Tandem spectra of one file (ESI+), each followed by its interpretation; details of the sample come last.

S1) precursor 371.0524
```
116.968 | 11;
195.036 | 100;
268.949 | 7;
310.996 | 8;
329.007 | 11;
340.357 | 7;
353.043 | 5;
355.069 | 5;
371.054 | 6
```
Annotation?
Reads as metal adduct ion. This scan alone may not settle the call. Confidence 0.76. Eluted at 1889 s.

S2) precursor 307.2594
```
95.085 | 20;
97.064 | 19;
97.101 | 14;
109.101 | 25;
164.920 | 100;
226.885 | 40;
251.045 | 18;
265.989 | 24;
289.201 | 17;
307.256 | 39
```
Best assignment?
Tentative composition C18H36NaO2+. Eluted at 1903 s.

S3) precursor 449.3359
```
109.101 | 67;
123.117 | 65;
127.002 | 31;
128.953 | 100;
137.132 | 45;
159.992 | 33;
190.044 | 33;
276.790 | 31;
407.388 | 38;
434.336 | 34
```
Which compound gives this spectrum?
Tentative composition C26H45N2O4+. This scan alone may not settle the call. Eluted at 1931 s.

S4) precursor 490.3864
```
100.112 | 100 <C6H14N+>;
128.953 | 5;
320.749 | 4;
490.390 | 40 <precursor>
```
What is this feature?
Tentative composition C30H52NO4+. This scan alone may not settle the call. Confidence 0.83. Eluted at 1969 s.

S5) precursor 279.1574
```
109.101 | 17 <C8H13+>;
147.117 | 9 <C11H15+>;
149.023 | 100 <C8H5O3+>;
149.132 | 13 <C11H17+>;
163.147 | 10 <C12H19+>;
243.212 | 10;
260.943 | 10;
261.179 | 10;
261.219 | 12;
262.225 | 29
```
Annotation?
Ion C16H23O4+, likely [M+H]+ of C16H22O4; structure open. Class: Benzene and substituted derivatives. Confidence 0.82. Eluted at 1937 s.
Candidates for C16H22O4 [M+H]+, with the chance of each: Dibutyl phthalate, CCCCOC(=O)c1ccccc1C(=O)OCCCC: 0.13; Octyl hydrogen phthalate, CCCCCCCCOC(=O)c1ccccc1C(=O)O: 0.04; Diisobutyl phthalate, CC(C)COC(=O)c1ccccc1C(=O)OCC(C)C: 0.04; something else: 0.79

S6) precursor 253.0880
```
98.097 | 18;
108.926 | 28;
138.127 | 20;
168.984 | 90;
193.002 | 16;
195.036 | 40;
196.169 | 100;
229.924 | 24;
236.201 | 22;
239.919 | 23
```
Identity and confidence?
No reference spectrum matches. Formula: undetermined. Eluted at 1876 s.

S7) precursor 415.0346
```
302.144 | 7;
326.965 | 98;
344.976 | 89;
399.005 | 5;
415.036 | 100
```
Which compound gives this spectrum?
Reads as inorganic or metal-containing ion. Confidence 0.80. Eluted at 2013 s.

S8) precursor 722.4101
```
191.143 | 2 <C13H19O+>;
213.125 | 15 <C13H18NaO+>;
532.277 | 45 <C29H39N3NaO5+>;
722.412 | 100 <precursor>
```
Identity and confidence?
Tentatively Antioxidant TH-1790, Cc1cc(C(C)(C)C)c(O)c(C)c1Cn1c(=O)n(Cc2c(C)cc(C(C)(C)C)c(O)c2C)c(=O)n(Cc2c(C)cc(C(C)(C)C)c(O)c2C)c1=O (C42H57N3O6, [M+Na]+). Class: Benzene and substituted derivatives. Confidence 0.57. Eluted at 1822 s.
Candidates for C42H57N3O6 [M+Na]+, with the chance of each: Antioxidant TH-1790, Cc1cc(C(C)(C)C)c(O)c(C)c1Cn1c(=O)n(Cc2c(C)cc(C(C)(C)C)c(O)c2C)c(=O)n(Cc2c(C)cc(C(C)(C)C)c(O)c2C)c1=O: 0.57; CCc1cc(Cn2c(=O)n(Cc3cc(CC)c(O)c(C(C)(C)C)c3)c(=O)n(Cc3cc(CC)c(O)c(C(C)(C)C)c3)c2=O)cc(C(C)(C)C)c1O: 0.04; CC(C)c1cc(Cn2c(=O)n(Cc3cc(C(C)C)c(O)c(C(C)C)c3)c(=O)n(Cc3cc(C(C)C)c(O)c(C(C)C)c3)c2=O)cc(C(C)C)c1O: 0.04; something else: 0.35

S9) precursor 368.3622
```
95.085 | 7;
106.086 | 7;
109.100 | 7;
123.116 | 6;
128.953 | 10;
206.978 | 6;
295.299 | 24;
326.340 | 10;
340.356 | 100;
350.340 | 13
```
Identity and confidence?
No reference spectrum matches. Formula candidates: C22H46N3O+ 0.24. By mass alone: 123.116 C9H15+, 109.100 C8H13+, 106.086 C4H12NO2+, 95.085 C7H11+. Eluted at 1829 s.

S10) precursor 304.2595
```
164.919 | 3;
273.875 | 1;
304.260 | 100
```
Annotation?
Tentative composition C18H35NNaO+. This ion alone may not settle the call. Eluted at 1936 s.

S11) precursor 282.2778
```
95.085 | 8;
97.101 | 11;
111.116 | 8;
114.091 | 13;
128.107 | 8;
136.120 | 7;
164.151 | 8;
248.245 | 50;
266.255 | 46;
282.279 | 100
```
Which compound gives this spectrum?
Ion formula C18H36NO+; adduct and structure open. Eluted at 1911 s.

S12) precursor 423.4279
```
95.085 | 8 <C7H11+>;
97.101 | 7 <C7H13+>;
98.096 | 12 <C6H12N+>;
99.091 | 100 <C5H11N2+>;
109.101 | 8 <C8H13+>;
123.116 | 25 <C9H15+>;
140.143 | 67 <C9H18N+>;
155.154 | 7 <C9H19N2+>;
350.341 | 6 <C23H44NO+>;
423.430 | 33 <precursor>
```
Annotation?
Tentatively N-(2,2,6,6-tetramethylpiperidin-4-yl)octadecanamide, CCCCCCCCCCCCCCCCCC(=O)NC1CC(C)(C)NC(C)(C)C1 or a related isomer (C27H54N2O, [M+H]+). Confidence 0.65. Eluted at 1955 s.
Candidates for C27H54N2O [M+H]+, with the chance of each: N-(2,2,6,6-tetramethylpiperidin-4-yl)octadecanamide, CCCCCCCCCCCCCCCCCC(=O)NC1CC(C)(C)NC(C)(C)C1: 0.65; something else: 0.35

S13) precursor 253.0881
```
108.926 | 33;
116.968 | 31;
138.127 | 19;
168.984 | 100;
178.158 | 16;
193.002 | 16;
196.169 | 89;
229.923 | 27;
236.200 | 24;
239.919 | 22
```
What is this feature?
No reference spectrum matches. Formula: undetermined. Eluted at 1983 s.

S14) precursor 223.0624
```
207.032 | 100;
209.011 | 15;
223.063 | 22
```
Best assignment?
Reads as siloxane background ion. Confidence 0.95. Eluted at 1833 s.

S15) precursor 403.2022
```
197.036 | 3 <C9H10O3P+>;
283.262 | 6;
291.078 | 14 <C15H16O4P+>;
347.140 | 65 <C19H24O4P+>;
366.322 | 3;
384.333 | 8;
403.202 | 100 <precursor>
```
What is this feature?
Tentative composition C23H32O4P+. Confidence 0.60. Eluted at 1898 s.
Candidates for C23H31O4P [M+H]+, with the chance of each: Cc1cc2c(c(C(C)(C)C)c1)OP(=O)(O)Oc1c(cc(C)cc1C(C)(C)C)C2: 0.26; something else: 0.74

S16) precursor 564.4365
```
104.107 | 100 <C5H14NO+>;
125.000 | 7 <C2H6O4P+>;
167.979 | 5;
184.073 | 36 <C5H15NO4P+>;
564.435 | 12 <precursor>
```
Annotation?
Ion C30H63NO6P+, likely [M+H]+ of C30H62NO6P; structure open. Class: Glycerophospholipids. Confidence 0.92. Eluted at 1973 s.

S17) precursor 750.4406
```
152.006 | 39 <C3H3N3NaO3+>;
184.073 | 6 <C10H11NNaO+>;
185.093 | 17 <C11H14NaO+>;
219.174 | 52 <C15H23O+>;
241.156 | 16 <C15H22NaO+>;
314.110 | 76 <C14H17N3NaO4+>;
370.173 | 33 <C18H25N3NaO4+>;
532.277 | 44 <C29H39N3NaO5+>;
588.344 | 3;
750.443 | 100 <precursor>
```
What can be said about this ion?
Ion C44H61N3NaO6+, likely [M+Na]+ of C44H61N3O6; structure open. Confidence 0.86. Eluted at 1922 s.
Candidates for C44H61N3O6 [M+Na]+, with the chance of each: CC(C)(C)c1cc(Cn2c(=O)n(Cc3cc(C(C)(C)C)c(O)c(C(C)(C)C)c3)c(=O)n(Cc3cc(C(C)(C)C)c(O)c(C(C)(C)C)c3)c2=O)ccc1O: 0.24; CCCCc1cc(O)ccc1Cn1c(=O)n(Cc2cc(CCCC)c(O)c(CCCC)c2)c(=O)n(Cc2cc(CCCC)c(O)c(CCCC)c2)c1=O: 0.03; something else: 0.73

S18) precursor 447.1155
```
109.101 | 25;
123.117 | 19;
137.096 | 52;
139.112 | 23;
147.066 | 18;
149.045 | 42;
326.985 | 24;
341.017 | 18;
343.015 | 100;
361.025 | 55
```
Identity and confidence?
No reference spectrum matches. Formula: undetermined. By mass alone: 149.045 C5H9O5+, 139.112 C9H15O+, 137.096 C9H13O+, 123.117 C9H15+, 109.101 C8H13+. Eluted at 1863 s.

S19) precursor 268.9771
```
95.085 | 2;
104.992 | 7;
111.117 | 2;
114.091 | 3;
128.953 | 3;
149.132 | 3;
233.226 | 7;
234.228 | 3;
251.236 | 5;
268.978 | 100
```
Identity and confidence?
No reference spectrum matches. Formula: undetermined. Eluted at 1816 s.

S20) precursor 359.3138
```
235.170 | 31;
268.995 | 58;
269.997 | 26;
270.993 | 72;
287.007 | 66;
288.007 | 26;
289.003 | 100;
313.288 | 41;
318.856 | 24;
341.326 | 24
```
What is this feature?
Ion formula C21H43O4+; adduct and structure open. This scan alone may not settle the call. Eluted at 1860 s.

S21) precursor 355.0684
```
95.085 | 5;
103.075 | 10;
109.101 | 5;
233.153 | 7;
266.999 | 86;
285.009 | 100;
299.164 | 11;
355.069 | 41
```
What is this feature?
Reads as siloxane background ion. Confidence 0.95. Eluted at 1888 s.

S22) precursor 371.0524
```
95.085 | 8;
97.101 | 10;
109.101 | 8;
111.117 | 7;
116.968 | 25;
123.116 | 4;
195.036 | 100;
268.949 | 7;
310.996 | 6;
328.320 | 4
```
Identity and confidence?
Reads as metal adduct ion. This scan alone may not settle the call. Confidence 0.76. Eluted at 1990 s.

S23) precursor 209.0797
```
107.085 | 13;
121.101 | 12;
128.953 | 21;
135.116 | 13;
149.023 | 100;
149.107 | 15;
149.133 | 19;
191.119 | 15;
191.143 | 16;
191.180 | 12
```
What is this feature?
Tentative composition C11H13O4+. Eluted at 1964 s.

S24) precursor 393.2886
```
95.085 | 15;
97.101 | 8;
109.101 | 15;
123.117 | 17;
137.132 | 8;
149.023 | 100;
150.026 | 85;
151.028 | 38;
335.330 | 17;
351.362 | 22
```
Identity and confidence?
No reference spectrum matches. Formula: undetermined. By mass alone: 137.132 C10H17+, 123.117 C9H15+, 109.101 C8H13+, 97.101 C7H13+, 95.085 C7H11+. Eluted at 1944 s.

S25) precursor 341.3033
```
95.085 | 11 <C7H11+>;
97.101 | 6 <C7H13+>;
109.101 | 8 <C8H13+>;
111.117 | 3 <C8H15+>;
123.117 | 4 <C9H15+>;
137.132 | 2 <C10H17+>;
267.268 | 2 <C18H35O+>;
285.278 | 11 <C18H37O2+>;
324.986 | 6;
341.304 | 100 <precursor>
```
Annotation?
Likely the lipid MG 18:0 (C21H42O4, [M+H-H2O]+). Confidence 0.83. Eluted at 1841 s.

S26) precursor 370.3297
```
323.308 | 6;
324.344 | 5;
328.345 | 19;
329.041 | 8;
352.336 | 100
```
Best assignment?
Ion formula C22H44NO3+; adduct and structure open. This scan alone may not settle the call. Much of the strong signal is not assigned to this ion. Eluted at 1999 s.

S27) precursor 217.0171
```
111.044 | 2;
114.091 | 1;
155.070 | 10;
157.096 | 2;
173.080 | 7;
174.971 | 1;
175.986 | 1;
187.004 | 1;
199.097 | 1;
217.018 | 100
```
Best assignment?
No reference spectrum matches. Formula: undetermined. By mass alone: 111.044 C6H7O2+. Eluted at 1981 s.

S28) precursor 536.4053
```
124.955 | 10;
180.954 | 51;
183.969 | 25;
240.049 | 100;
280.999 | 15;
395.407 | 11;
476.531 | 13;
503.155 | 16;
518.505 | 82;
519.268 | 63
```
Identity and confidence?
Ion formula C28H59NO6P+; adduct and structure open. This scan alone may not settle the call. Eluted at 1894 s.

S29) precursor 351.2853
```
95.085 | 5 <C7H11+>;
97.101 | 2 <C7H13+>;
109.101 | 6 <C8H13+>;
123.081 | 2 <C8H11O+>;
123.116 | 5 <C9H15+>;
137.132 | 2 <C10H17+>;
151.148 | 2 <C11H19+>;
322.346 | 6;
323.351 | 2;
351.287 | 100 <precursor>
```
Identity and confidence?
Tentative composition C20H40NaO3+. This ion alone may not settle the call. Confidence 0.72. Eluted at 1919 s.

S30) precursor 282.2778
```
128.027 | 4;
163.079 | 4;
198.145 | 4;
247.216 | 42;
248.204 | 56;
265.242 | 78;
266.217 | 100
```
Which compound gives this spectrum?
Tentative composition C18H36NO+. Much of the strong signal is not assigned to this ion. Eluted at 1912 s.

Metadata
Sample origin: Homo sapiens
Mass spectrometer: LTQ Orbitrap Velos
Time: 12 hours
Method: lipidomics, positive mode
Material: Calu-3 2B4 cells
Treatment: MERS-CoV expressing RFP infection
Study: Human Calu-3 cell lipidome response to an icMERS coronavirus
